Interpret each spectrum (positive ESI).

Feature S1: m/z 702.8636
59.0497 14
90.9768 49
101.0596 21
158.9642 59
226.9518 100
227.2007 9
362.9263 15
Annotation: No confident match or formula. tR 5.5 min.

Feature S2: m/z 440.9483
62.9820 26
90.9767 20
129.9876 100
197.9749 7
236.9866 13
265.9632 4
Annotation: Reads as inorganic or metal-containing ion. (p = 0.80). tR 5.6 min.

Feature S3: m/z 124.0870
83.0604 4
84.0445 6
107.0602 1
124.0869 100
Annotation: The ion is C6H10N3+. tR 5.8 min.

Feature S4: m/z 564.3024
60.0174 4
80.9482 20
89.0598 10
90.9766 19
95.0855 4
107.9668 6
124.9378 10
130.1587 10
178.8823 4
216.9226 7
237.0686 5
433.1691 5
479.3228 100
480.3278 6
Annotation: Not annotated. tR 5.8 min.

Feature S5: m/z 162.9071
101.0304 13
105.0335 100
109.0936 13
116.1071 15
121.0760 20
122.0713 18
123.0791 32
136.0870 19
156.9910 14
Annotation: Unassigned. tR 5.8 min.

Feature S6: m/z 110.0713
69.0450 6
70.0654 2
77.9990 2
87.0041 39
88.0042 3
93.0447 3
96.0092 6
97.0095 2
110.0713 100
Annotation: C5H8N3+; most likely C5H7N3 as [M+H]+. No structure assigned. tR 5.9 min.

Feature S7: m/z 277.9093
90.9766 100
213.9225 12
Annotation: Reads as inorganic or metal-containing ion. This scan alone may not settle the call. (p = 0.75). tR 6.0 min.

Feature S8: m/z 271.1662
81.0697 6 C6H9+
124.0869 31 C6H10N3+
135.0026 25
137.1298 5
148.0868 32 C8H10N3+
167.7971 5
184.8883 7
189.1132 7 C10H13N4+ (C4H6N2 lost)
198.8232 7
217.1123 5
230.1398 22 C12H16N5+ (C2H3N lost)
254.1407 10 C14H16N5+ (NH3 lost)
271.1681 100 precursor
Annotation: Best ion formula, uncertain: C14H19N6+. (p = 0.58). tR 6.0 min.

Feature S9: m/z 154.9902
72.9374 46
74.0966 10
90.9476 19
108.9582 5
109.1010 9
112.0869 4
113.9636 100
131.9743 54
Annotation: Reads as inorganic or metal-containing ion. (p = 0.80). tR 6.0 min.

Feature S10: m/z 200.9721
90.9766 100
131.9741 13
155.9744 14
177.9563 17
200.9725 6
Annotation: Reads as inorganic or metal-containing ion. (p = 0.80). tR 6.0 min.

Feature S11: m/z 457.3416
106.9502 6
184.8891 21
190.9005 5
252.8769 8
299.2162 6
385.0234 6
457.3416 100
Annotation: Best ion formula, uncertain: C28H45N2O3+. tR 6.0 min.

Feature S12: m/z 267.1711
90.9766 78
98.9841 100 H4O4P+
158.9642 15
172.9776 6
Annotation: Tentatively Tributyl phosphate, CCCCOP(=O)(OCCCC)OCCCC (C12H27O4P, [M+H]+). This scan alone may not settle the call. (p = 0.66). tR 6.0 min.
Structure candidates for C12H27O4P [M+H]+, most likely first: Tributyl phosphate, CCCCOP(=O)(OCCCC)OCCCC: 0.66 | Triisobutyl phosphate, CC(C)COP(=O)(OCC(C)C)OCC(C)C: 0.05 | not listed: 0.29

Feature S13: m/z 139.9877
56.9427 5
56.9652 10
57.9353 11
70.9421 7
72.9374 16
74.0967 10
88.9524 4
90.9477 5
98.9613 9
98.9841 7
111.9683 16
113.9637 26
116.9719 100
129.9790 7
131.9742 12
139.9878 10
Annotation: Reads as inorganic or metal-containing ion. (p = 0.80). tR 6.0 min.

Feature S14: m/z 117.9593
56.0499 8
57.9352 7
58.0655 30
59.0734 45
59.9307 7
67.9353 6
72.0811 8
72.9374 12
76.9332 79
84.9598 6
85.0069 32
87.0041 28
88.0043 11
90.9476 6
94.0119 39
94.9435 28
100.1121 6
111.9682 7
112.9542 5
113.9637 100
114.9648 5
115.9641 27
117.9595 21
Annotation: Mass differences fit CH3NO to 72.9374. tR 6.1 min.

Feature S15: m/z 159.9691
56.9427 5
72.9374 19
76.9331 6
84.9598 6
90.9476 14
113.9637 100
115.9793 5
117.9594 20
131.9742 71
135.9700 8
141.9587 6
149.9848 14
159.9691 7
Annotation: Reads as inorganic or metal-containing ion. (p = 0.80). tR 6.1 min.

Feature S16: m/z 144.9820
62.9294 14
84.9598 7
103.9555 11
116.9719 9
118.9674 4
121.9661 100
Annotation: Reads as inorganic or metal-containing ion. (p = 0.80). tR 6.1 min.

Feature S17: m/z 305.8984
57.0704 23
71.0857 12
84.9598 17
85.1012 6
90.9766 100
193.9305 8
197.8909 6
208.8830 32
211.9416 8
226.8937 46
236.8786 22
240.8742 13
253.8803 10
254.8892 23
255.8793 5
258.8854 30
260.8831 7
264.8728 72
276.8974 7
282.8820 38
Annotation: Reads as inorganic or metal-containing ion. (p = 0.80). tR 6.1 min.

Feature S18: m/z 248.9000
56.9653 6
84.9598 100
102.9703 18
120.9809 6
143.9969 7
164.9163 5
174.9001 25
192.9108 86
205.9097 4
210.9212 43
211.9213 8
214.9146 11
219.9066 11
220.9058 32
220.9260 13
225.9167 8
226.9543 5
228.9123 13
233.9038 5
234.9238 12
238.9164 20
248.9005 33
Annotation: Reads as inorganic or metal-containing ion. (p = 0.80). tR 6.1 min.

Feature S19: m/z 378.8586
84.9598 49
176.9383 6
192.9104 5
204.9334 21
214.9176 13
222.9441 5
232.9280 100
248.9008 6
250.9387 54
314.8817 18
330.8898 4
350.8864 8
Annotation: Reads as inorganic or metal-containing ion. (p = 0.80). tR 6.2 min.

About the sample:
MS platform: Q Exactive
Study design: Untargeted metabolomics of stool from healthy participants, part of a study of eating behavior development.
Sample metadata: method: C18 RP-UHPLC, Q Exactive, positive mode; run type: blank
Study: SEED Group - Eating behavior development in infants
Tags: Metabolomics
Accession: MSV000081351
